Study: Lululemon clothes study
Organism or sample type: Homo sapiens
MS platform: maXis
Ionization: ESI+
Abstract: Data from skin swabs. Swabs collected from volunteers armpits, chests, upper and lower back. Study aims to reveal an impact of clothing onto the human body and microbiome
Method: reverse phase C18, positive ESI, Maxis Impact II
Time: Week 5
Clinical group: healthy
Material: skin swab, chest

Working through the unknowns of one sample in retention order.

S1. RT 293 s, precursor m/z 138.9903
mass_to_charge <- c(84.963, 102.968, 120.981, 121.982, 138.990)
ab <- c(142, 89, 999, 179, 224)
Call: Probably not a sample metabolite as such: calcium adduct ion, CaCH7O5+.

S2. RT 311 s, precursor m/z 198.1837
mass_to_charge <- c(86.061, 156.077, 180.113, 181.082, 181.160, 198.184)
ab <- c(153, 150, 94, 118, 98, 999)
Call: Tentative composition C12H24NO+.

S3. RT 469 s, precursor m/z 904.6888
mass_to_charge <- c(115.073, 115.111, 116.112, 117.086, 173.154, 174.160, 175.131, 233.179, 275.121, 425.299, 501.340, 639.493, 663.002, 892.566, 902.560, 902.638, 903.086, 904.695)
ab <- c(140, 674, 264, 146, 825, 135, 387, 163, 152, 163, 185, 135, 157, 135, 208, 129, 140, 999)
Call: No confident match or formula.

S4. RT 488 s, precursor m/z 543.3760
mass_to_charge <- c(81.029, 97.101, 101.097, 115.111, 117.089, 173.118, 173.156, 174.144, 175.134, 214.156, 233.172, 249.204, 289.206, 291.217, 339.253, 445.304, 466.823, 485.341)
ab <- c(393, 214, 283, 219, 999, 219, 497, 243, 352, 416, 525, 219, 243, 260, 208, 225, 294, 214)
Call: Fragments with one fitting formula: 173.156 C10H21O2+, 97.101 C7H13+.

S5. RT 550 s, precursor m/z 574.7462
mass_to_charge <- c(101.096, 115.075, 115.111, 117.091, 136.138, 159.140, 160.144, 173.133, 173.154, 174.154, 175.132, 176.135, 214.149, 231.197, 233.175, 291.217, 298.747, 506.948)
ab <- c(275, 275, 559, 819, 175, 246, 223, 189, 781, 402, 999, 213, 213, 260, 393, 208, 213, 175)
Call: Fragments with one fitting formula: 160.144 C7H18N3O+, 159.140 C9H19O2+.
